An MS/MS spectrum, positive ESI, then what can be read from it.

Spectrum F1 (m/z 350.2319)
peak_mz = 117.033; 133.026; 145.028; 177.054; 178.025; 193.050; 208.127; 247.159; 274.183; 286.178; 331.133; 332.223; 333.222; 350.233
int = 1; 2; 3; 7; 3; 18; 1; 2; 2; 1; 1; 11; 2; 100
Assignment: Candidate ion formulas, none certain: C20H32NO4+, score 0.94. If C20H32NO4+: peaks explained: 332.223 C20H30NO3+, 193.050 C10H9O4+, 177.054 C10H9O3+, 145.028 C9H5O2+, 117.033 C8H5O+. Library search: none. Eluted at 2.3 min.

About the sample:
Source given for the study: food metagenome
Mass spectrometer: maXis
Treatment: raw
Material: polluted orange inner piece (proximal to pollution on outer skin)
Extract: ethanol
Method: dilution 1x
Title: GFOP - Food - Plate16 fruit/veg
